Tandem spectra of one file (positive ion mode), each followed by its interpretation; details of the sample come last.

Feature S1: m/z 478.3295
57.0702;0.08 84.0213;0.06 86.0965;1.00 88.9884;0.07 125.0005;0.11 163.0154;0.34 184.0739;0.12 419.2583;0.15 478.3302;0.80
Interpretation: Likely the lipid LPC 16:0 (C24H50NO7P, [M+H-H2O]+). Confidence 0.79. RT 398 s.
Assigned peaks: 478.3302: precursor; 184.0739: C5H15NO4P+; 163.0154: C5H8O4P+; 125.0005: C2H6O4P+; 86.0965: C5H12N+; 57.0702: C4H9+

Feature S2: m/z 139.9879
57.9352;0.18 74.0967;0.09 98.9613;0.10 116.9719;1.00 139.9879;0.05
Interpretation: Reads as inorganic or metal-containing ion. A better scan would help confirm this. Confidence 0.78. RT 393 s.

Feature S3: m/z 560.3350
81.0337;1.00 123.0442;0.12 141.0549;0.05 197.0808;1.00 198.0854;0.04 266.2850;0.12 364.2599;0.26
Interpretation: Ion formula probably C28H51NO8P+. Another ion of the same compound would help confirm this. Confidence 0.67. RT 396 s.
Assigned peaks: 364.2599: C22H36O4+•; 266.2850: C18H36N+; 197.0808: C10H13O4+; 141.0549: C7H9O3+; 123.0442: C7H7O2+; 81.0337: C5H5O+

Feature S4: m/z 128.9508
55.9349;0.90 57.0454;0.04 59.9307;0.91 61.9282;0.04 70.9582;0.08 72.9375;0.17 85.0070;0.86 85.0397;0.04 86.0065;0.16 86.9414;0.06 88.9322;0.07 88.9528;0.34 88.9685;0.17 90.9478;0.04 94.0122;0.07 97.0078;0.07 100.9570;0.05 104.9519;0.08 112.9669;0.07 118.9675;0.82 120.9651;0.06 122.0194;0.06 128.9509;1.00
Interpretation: Reads as inorganic or metal-containing ion. Confidence 0.80. RT 384 s.

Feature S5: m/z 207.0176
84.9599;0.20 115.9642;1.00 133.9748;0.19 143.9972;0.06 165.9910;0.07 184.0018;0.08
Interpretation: Reads as inorganic or metal-containing ion. Confidence 0.80. RT 378 s.

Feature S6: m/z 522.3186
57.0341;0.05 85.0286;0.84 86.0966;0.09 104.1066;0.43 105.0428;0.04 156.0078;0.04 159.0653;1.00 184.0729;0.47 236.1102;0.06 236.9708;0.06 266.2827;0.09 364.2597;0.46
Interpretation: A weak lead: PE O-20:2;O, C25H48NO8P, [M+H]+. Confidence 0.91. RT 393 s.
Assigned peaks: 184.0729: C5H15NO4P+; 159.0653: C7H11O4+; 104.1066: C5H14NO+; 86.0966: C5H12N+; 85.0286: C4H5O2+; 57.0341: C3H5O+

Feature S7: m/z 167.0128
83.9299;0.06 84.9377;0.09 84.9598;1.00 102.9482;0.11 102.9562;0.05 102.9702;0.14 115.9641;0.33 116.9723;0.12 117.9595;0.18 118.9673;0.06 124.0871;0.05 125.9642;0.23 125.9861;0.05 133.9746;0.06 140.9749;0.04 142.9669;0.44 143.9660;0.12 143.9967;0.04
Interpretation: Reads as inorganic or metal-containing ion. Confidence 0.80. RT 397 s.

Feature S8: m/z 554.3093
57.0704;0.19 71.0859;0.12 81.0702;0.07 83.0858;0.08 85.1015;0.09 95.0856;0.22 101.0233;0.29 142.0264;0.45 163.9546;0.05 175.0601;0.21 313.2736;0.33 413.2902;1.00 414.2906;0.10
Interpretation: Likely the lipid PE 20:1;O2 (C25H48NO10P, [M+H]+). Confidence 0.82. RT 381 s.
Assigned peaks: 413.2902: C23H41O6+; 313.2736: C19H37O3+; 175.0601: C7H11O5+; 142.0264: C2H9NO4P+; 101.0233: C4H5O3+; 95.0856: C7H11+; 85.1015: C6H13+; 83.0858: C6H11+; 81.0702: C6H9+; 71.0859: C5H11+; 57.0704: C4H9+

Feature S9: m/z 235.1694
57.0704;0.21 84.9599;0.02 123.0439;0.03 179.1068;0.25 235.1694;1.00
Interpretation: Likely 3,5-Ditert-butyl-4-hydroxybenzaldehyde, CC(C)(C)c1cc(C=O)cc(C(C)(C)C)c1O (C15H22O2, [M+H]+). Confidence 0.88. RT 380 s.
Assigned peaks: 235.1694: precursor; 179.1068: C11H15O2+ (*c1cc(C=O)cc(C(C)(C)C)c1O); 123.0439: C7H7O2+; 57.0704: C4H9+ (*C(C)(C)C)
Possible structures for C15H22O2 [M+H]+ (probability): 88% 3,5-Ditert-butyl-4-hydroxybenzaldehyde, CC(C)(C)c1cc(C=O)cc(C(C)(C)C)c1O; 6% 3,5-Di-tert-butylsalicylaldehyde, CC(C)(C)c1cc(C=O)c(O)c(C(C)(C)C)c1; 6% other

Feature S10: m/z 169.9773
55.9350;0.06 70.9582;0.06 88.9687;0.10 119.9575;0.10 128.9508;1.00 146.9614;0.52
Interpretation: Reads as inorganic or metal-containing ion. Confidence 0.80. RT 392 s.

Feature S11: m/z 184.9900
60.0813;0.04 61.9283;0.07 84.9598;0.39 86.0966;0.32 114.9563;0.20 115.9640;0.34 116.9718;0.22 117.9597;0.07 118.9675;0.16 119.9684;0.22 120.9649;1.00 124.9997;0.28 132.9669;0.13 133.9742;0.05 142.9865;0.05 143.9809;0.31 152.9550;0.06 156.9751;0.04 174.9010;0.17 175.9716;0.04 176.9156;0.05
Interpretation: Reads as inorganic or metal-containing ion. Confidence 0.80. RT 398 s.

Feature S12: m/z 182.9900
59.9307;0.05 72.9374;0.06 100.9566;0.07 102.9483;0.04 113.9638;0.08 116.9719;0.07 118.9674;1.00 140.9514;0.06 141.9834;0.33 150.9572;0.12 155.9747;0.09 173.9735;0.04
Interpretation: Reads as inorganic or metal-containing ion. Confidence 0.80. RT 399 s.

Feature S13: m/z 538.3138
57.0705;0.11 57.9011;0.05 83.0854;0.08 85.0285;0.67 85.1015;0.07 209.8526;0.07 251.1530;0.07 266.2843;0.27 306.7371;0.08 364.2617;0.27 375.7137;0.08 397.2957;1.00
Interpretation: A weak lead: PE 20:1;O, C25H48NO9P, [M+H]+. Confidence 0.63. RT 388 s.
Assigned peaks: 397.2957: C23H41O5+; 364.2617: C18H39NO4P+; 266.2843: C18H36N+; 85.1015: C6H13+; 85.0285: C4H5O2+; 83.0854: C6H11+; 57.0705: C4H9+

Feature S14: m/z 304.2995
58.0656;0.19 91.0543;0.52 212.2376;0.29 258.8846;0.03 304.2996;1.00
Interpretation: Likely Benzododecinium, CCCCCCCCCCCC[N+](C)(C)Cc1ccccc1 or a close isomer (C21H38N, [M]+). Confidence 0.75. RT 389 s.
Assigned peaks: 304.2996: precursor; 212.2376: C14H30N+ loss of C7H8; 91.0543: C7H7+; 58.0656: C3H8N+
Possible structures for C21H38N [M]+ (probability): 75% Benzododecinium, CCCCCCCCCCCC[N+](C)(C)Cc1ccccc1; 25% other

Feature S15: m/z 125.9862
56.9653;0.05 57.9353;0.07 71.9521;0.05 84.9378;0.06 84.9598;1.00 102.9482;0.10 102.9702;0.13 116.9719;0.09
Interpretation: Reads as inorganic or metal-containing ion. Confidence 0.80. RT 386 s.

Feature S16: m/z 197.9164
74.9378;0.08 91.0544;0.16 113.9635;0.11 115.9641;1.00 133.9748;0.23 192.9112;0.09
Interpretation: Reads as inorganic or metal-containing ion. Confidence 0.80. RT 392 s.

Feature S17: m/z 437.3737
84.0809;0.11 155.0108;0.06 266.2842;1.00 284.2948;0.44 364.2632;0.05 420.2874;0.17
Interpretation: Candidate ion formulas, none certain: C26H49N2O3+ (score 0.71, explains 72%). If right, neutral C26H48N2O3, [M+H]+. Assuming C26H49N2O3+: fragments: 284.2948 C18H38NO+, 266.2842 C18H36N+, 84.0809 C5H10N+. RT 380 s.

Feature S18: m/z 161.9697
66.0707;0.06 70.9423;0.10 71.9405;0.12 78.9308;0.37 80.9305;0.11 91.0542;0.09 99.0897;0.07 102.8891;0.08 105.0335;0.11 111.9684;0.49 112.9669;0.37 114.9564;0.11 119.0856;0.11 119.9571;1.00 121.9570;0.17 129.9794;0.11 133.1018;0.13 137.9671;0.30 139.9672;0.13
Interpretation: Reads as inorganic or metal-containing ion. Confidence 0.80. RT 389 s.

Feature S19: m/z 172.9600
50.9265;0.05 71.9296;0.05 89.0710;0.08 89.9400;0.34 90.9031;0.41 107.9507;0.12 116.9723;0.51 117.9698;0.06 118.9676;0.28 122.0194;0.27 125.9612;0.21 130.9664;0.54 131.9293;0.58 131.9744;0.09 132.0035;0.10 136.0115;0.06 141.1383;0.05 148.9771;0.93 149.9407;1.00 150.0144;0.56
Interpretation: Reads as inorganic or metal-containing ion. Confidence 0.80. RT 391 s.

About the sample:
Species: Mus musculus
Mass spectrometer: Q Exactive
Preparation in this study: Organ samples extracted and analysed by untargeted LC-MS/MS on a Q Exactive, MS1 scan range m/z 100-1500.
Sex: female
Material: heart
Study: ABX 3D Mouse Plates 22-28
